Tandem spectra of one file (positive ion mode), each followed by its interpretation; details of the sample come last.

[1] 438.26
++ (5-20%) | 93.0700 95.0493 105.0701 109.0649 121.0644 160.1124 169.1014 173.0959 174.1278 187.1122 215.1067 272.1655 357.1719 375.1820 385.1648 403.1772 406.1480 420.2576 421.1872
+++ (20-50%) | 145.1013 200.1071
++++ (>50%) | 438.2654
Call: Fragments with one fitting formula: 174.1278 C12H16N+, 169.1014 C13H13+, 160.1124 C11H14N+, 109.0649 C7H9O+, 105.0701 C8H9+, 95.0493 C6H7O+, 93.0700 C7H9+. No confident formula. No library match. Retention 6.5 min.

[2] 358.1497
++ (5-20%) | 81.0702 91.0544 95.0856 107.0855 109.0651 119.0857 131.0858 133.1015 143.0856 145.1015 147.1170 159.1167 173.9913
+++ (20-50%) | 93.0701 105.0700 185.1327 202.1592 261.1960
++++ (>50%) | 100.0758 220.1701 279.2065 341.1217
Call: Fragments with one fitting formula: 147.1170 C11H15+, 143.0856 C11H11+, 133.1015 C10H13+, 131.0858 C10H11+, 119.0857 C9H11+, 109.0651 C7H9O+, 107.0855 C8H11+, 105.0700 C8H9+, 100.0758 C5H10NO+, 95.0856 C7H11+, 93.0701 C7H9+, 91.0544 C7H7+, 81.0702 C6H9+. No confident formula. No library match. Retention 4.4 min.

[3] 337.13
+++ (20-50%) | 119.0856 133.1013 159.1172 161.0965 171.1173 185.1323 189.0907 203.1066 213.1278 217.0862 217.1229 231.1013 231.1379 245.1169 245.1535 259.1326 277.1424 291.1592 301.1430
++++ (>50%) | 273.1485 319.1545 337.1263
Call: Probably not a sample metabolite as such: calcium adduct ion, CaC14H26O5Na+. Estimated probability 0.69. Retention 6.0 min.

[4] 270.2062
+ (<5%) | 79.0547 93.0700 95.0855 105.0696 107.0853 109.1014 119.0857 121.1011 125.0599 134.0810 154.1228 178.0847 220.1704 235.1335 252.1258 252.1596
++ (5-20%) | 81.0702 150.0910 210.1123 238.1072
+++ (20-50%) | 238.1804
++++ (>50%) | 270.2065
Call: Fragments with one fitting formula: 154.1228 C9H16NO+, 125.0599 C7H9O2+, 121.1011 C9H13+, 107.0853 C8H11+, 95.0855 C7H11+, 93.0700 C7H9+, 81.0702 C6H9+, 79.0547 C6H7+. No confident formula. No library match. Retention 5.8 min.

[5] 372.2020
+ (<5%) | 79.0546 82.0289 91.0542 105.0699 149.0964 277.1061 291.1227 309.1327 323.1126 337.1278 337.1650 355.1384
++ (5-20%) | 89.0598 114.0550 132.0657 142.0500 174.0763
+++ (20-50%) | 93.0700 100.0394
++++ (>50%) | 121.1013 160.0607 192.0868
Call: Fragments with one fitting formula: 142.0500 C6H8NO3+, 132.0657 C5H10NO3+, 121.1013 C9H13+, 114.0550 C5H8NO2+, 100.0394 C4H6NO2+, 93.0700 C7H9+, 89.0598 C4H9O2+. No confident formula. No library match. Retention 5.8 min.

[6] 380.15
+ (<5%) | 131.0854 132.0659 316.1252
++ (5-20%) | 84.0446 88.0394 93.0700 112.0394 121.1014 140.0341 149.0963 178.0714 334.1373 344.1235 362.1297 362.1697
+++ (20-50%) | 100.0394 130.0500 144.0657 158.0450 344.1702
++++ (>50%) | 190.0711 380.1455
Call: Fragments with one fitting formula: 149.0963 C10H13O+, 144.0657 C6H10NO3+, 140.0341 C6H6NO3+, 130.0500 C5H8NO3+, 121.1014 C9H13+, 112.0394 C5H6NO2+, 100.0394 C4H6NO2+, 93.0700 C7H9+, 88.0394 C3H6NO2+, 84.0446 C4H6NO+. No confident formula. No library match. Retention 4.5 min.

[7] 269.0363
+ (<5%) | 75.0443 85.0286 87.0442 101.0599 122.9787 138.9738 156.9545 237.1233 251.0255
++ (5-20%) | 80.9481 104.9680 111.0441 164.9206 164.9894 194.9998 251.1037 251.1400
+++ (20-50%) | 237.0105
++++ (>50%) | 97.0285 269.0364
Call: No confident formula. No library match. Retention 0.6 min.

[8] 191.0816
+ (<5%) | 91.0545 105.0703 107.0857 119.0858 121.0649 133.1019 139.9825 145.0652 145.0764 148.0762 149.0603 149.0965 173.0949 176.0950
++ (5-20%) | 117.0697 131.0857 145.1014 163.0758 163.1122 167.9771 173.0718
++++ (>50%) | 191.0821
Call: Fragments with one fitting formula: 145.0764 C9H9N2+, 121.0649 C8H9O+, 119.0858 C9H11+, 117.0697 C9H9+, 107.0857 C8H11+, 105.0703 C8H9+, 91.0545 C7H7+. Commonly read as 91.0545 (benzyl or tropylium), though other structures fit. No confident formula. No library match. Retention 4.6 min.

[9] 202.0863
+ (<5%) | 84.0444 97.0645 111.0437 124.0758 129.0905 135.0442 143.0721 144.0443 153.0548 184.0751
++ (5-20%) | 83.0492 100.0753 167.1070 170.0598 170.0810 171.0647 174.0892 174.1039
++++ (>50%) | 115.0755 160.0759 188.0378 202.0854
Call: Fragments with one fitting formula: 83.0492 C5H7O+. No confident formula. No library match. Retention 4.0 min.

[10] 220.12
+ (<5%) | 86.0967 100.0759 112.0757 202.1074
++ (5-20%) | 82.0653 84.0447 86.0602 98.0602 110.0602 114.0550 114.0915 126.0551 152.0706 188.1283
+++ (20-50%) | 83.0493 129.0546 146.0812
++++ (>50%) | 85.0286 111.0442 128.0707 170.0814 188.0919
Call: Fragments with one fitting formula: 152.0706 C8H10NO2+, 128.0707 C6H10NO2+, 114.0915 C6H12NO+, 114.0550 C5H8NO2+, 98.0602 C5H8NO+, 86.0602 C4H8NO+, 85.0286 C4H5O2+, 84.0447 C4H6NO+, 83.0493 C5H7O+, 82.0653 C5H8N+. No confident formula. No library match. Retention 1.0 min.

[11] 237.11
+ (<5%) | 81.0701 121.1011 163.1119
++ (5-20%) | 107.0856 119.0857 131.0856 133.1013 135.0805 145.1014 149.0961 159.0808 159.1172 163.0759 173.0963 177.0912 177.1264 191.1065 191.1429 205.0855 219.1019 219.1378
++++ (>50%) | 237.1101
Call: Fragments with one fitting formula: 121.1011 C9H13+, 107.0856 C8H11+, 81.0701 C6H9+. No confident formula. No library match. Retention 6.1 min.

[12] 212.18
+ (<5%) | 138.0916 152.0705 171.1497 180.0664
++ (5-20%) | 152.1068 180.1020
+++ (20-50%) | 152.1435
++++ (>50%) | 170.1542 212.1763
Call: No confident formula. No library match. Retention 5.5 min.

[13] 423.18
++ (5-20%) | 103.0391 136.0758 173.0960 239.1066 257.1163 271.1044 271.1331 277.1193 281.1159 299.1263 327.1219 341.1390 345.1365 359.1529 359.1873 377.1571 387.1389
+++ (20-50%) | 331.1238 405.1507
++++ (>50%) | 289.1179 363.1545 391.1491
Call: Fragments with one fitting formula: 136.0758 C8H10NO+, 103.0391 C4H7O3+. No confident formula. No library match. Retention 5.8 min.

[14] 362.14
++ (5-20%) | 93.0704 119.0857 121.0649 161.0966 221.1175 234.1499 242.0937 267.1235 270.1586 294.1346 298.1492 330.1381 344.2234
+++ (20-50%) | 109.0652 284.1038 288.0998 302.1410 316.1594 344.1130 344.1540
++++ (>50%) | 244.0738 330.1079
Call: Fragments with one fitting formula: 121.0649 C8H9O+, 119.0857 C9H11+, 109.0652 C7H9O+, 93.0704 C7H9+. No confident formula. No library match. Retention 5.2 min.

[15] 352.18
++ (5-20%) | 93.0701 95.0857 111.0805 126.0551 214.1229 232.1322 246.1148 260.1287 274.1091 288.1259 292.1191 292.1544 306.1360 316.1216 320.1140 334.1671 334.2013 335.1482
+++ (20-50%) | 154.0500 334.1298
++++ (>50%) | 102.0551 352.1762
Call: Probably not a sample metabolite as such: calcium adduct ion, CaC17H30NO4+. Estimated probability 0.62. Retention 4.6 min.

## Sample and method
Source given for the study: environmental samples
Instrument: Q Exactive
Preparation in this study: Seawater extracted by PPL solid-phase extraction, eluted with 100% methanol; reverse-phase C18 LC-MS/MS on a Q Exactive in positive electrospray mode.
This injection: extract: PPL solid-phase extraction, methanol elution; latitude and longitude as deposited: 34.85 N, 121.53 W; material: seawater dissolved organic matter; method: C18 reverse phase, positive ESI, Q Exactive
Data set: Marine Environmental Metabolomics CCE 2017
